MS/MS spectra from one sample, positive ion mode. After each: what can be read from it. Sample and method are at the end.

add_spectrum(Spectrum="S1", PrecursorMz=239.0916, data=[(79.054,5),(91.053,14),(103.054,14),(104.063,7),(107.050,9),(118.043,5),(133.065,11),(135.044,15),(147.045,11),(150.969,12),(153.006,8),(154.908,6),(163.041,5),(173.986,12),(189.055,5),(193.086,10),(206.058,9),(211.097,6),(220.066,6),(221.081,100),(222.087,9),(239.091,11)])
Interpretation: The ion is C12H15O5+. A better scan would help confirm this. tR 10.8 min.
Peak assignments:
- 79.054 = C6H7+
- 91.053 = C7H7+
- 103.054 = C8H7+
- 133.065 = C9H9O+
- 135.044 = C8H7O2+
- 147.045 = C9H7O2+ (C3H8O3 lost)
- 189.055 = C11H9O3+ (CH6O2 lost)
- 193.086 = C11H13O3+ (CH2O2 lost)
- 211.097 = C11H15O4+ (CO lost)
- 221.081 = C12H13O4+ (H2O lost)
- 239.091 = C12H15O5+ precursor

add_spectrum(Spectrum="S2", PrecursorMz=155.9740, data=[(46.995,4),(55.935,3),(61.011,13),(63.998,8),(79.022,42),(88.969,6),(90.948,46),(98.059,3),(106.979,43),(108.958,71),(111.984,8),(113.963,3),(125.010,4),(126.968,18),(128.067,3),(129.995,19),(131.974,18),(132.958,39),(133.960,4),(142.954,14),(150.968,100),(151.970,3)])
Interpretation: Likely inorganic or metal-containing ion. tR 10.7 min.

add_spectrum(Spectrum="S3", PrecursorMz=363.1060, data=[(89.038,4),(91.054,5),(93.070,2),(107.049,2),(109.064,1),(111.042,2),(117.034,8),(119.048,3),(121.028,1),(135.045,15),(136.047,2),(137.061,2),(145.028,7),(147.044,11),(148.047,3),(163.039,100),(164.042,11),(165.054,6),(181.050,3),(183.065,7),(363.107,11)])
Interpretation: Likely formula C18H18O8 ([M+H]+, ion C18H19O8+). tR 10.6 min.
Peak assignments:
- 91.054 = C7H7+
- 117.034 = C8H5O+
- 135.045 = C8H7O2+
- 145.028 = C9H5O2+
- 147.044 = C9H7O2+
- 163.039 = C9H7O3+
- 165.054 = C9H9O3+
- 183.065 = C9H11O4+
- 363.107 = C18H19O8+ precursor

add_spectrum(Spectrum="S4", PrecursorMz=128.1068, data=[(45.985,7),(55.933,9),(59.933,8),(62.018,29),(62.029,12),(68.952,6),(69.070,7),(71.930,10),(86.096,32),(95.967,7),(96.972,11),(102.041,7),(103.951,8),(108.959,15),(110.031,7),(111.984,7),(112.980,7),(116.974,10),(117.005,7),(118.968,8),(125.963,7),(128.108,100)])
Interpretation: Best ion formula, uncertain: C7H14NO+. tR 10.8 min.

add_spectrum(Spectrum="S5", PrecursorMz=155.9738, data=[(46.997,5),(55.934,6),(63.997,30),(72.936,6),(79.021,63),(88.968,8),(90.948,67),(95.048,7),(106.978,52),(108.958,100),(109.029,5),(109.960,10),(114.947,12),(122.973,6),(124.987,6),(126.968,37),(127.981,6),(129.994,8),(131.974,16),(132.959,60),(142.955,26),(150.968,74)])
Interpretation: Likely inorganic or metal-containing ion. tR 10.7 min.

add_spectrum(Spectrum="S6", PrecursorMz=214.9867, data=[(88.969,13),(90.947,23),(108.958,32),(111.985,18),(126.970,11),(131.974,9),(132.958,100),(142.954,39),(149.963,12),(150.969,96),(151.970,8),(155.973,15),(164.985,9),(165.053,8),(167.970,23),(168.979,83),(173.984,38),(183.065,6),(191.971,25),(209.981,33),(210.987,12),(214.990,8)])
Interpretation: Likely inorganic or metal-containing ion. tR 10.6 min.

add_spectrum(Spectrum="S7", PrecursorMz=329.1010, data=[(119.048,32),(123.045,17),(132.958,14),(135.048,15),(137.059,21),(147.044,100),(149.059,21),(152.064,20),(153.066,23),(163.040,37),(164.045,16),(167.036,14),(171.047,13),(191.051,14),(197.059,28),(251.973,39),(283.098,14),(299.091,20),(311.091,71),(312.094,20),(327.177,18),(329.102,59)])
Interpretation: The ion is C18H17O6+. tR 10.6 min.

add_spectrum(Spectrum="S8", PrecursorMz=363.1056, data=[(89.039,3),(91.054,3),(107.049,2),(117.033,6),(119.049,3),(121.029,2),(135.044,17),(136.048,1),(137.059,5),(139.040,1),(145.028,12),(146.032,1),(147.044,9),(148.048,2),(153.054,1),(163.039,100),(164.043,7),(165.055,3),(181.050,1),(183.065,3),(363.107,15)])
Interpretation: Likely formula C18H18O8 ([M+H]+, ion C18H19O8+). tR 10.7 min.
Peak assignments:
- 117.033 = C8H5O+
- 135.044 = C8H7O2+
- 137.059 = C8H9O2+
- 145.028 = C9H5O2+
- 147.044 = C9H7O2+
- 163.039 = C9H7O3+
- 363.107 = C18H19O8+ precursor

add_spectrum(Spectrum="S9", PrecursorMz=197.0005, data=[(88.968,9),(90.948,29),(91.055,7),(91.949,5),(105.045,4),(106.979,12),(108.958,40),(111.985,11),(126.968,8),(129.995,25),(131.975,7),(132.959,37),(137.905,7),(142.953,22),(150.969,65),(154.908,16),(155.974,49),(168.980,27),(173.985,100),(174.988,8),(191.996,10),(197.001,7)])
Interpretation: Likely inorganic or metal-containing ion. tR 10.8 min.

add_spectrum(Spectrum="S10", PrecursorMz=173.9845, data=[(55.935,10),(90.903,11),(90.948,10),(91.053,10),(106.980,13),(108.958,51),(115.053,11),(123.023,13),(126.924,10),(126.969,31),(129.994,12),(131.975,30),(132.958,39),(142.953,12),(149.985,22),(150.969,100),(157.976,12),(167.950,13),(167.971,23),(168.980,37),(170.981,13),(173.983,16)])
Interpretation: Likely inorganic or metal-containing ion. tR 10.8 min.

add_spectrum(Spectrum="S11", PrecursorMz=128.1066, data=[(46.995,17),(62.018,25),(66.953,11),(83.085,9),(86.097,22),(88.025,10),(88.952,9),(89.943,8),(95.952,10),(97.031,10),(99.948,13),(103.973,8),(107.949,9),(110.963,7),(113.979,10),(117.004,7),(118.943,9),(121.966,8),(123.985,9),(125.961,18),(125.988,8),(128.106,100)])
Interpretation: The ion is C7H14NO+. tR 10.8 min.

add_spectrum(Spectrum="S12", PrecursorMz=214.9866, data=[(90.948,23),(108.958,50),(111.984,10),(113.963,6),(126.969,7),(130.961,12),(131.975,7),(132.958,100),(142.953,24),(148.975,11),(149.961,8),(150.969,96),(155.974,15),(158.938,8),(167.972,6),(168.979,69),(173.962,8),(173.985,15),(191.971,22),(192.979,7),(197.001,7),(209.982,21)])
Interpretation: Likely inorganic or metal-containing ion. tR 10.6 min.

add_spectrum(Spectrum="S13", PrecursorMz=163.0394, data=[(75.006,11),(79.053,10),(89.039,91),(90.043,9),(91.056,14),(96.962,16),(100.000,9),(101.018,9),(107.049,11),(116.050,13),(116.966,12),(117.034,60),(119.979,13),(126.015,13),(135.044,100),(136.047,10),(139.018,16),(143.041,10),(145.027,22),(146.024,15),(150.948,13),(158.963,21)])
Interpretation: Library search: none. No confident formula. Neutral losses: CO to 135.044, CH2O2 to 117.034, C2H2O3 to 89.039. Low-mass fragments fit 107.049 C7H7O+, 89.039 C7H5+. tR 10.7 min.

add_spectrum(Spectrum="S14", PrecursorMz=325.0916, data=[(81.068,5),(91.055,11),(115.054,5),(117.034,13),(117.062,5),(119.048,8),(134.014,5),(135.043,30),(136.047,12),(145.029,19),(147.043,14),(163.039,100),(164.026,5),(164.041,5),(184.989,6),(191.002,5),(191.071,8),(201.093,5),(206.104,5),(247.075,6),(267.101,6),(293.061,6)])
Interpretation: Likely formula C15H16O8 ([M+H]+, ion C15H17O8+). A better scan would help confirm this. tR 10.8 min.
Peak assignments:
- 91.055 = C7H7+
- 115.054 = C9H7+
- 117.034 = C8H5O+
- 135.043 = C8H7O2+
- 145.029 = C9H5O2+
- 147.043 = C9H7O2+
- 163.039 = C9H7O3+
- 191.071 = C11H11O3+

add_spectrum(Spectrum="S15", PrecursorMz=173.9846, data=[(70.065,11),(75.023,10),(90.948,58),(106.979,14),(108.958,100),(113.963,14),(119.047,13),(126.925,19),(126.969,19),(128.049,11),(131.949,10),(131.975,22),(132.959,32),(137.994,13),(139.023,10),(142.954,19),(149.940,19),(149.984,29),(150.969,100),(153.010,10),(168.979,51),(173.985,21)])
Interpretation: Likely inorganic or metal-containing ion. tR 10.8 min.

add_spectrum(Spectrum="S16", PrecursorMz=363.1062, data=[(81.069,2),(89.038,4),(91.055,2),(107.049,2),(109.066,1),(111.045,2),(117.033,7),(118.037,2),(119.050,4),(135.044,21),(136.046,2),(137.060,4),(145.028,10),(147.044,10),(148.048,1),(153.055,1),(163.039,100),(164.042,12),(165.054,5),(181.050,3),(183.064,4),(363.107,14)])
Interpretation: Likely formula C18H18O8 ([M+H]+, ion C18H19O8+). tR 10.7 min.
Peak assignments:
- 117.033 = C8H5O+
- 119.050 = C8H7O+
- 135.044 = C8H7O2+
- 137.060 = C8H9O2+
- 145.028 = C9H5O2+
- 147.044 = C9H7O2+
- 163.039 = C9H7O3+
- 165.054 = C9H9O3+
- 363.107 = C18H19O8+ precursor

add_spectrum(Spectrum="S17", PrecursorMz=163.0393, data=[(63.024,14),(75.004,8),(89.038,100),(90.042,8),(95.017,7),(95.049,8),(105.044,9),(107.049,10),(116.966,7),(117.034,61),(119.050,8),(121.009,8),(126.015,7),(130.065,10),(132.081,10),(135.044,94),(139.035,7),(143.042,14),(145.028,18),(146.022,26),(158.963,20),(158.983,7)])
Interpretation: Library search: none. No confident formula. Neutral losses: CO to 135.044, CH2O2 to 117.034, C2H2O3 to 89.038. Low-mass fragments fit 89.038 C7H5+. tR 10.7 min.

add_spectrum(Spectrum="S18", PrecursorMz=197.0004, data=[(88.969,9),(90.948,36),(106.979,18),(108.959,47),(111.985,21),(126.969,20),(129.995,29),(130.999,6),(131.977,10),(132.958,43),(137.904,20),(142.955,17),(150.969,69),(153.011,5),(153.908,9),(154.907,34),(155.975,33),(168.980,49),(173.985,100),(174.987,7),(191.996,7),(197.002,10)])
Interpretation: Likely inorganic or metal-containing ion. tR 10.7 min.

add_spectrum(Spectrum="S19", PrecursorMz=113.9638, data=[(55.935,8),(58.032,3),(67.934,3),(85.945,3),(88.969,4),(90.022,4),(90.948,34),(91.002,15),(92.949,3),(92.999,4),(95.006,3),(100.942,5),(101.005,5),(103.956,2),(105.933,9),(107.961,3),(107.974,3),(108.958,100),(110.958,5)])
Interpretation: Likely inorganic or metal-containing ion. tR 10.8 min.

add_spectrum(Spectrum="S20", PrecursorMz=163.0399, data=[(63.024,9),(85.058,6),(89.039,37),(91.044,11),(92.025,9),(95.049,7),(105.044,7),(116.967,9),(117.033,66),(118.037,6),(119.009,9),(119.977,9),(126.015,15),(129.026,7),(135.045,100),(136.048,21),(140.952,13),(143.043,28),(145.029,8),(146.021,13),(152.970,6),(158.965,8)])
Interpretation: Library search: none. No confident formula. Neutral losses: CO to 135.045, C2H2O3 to 89.039. tR 10.7 min.

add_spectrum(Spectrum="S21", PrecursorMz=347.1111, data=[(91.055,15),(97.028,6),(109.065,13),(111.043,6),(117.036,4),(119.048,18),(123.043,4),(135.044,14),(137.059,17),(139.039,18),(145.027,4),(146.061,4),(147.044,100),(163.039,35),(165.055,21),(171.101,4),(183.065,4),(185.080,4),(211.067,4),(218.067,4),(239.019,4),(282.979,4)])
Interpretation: Likely formula C18H18O7 ([M+H]+, ion C18H19O7+). A better scan would help confirm this. tR 10.6 min.
Peak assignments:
- 91.055 = C7H7+
- 97.028 = C5H5O2+
- 109.065 = C7H9O+
- 111.043 = C6H7O2+
- 119.048 = C8H7O+
- 135.044 = C8H7O2+
- 137.059 = C8H9O2+
- 139.039 = C7H7O3+
- 147.044 = C9H7O2+
- 163.039 = C9H7O3+
- 165.055 = C9H9O3+
- 183.065 = C9H11O4+
- 185.080 = C9H13O4+
- 239.019 = C10H7O7+

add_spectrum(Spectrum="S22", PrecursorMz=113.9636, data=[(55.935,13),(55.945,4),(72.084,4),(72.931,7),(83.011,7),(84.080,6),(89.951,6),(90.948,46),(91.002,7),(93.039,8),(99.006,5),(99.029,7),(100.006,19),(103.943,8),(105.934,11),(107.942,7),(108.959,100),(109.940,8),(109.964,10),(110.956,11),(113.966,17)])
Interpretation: Likely inorganic or metal-containing ion. tR 10.7 min.

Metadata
Organism: Stereospermum acuminatissimum
Study design: Dereplication of iridoid-type compounds in an extract of Stereospermum acuminatissimum using GNPS molecular networking.
Study: extraction of irridoids from stereospermum genus.
Keywords: iridoids
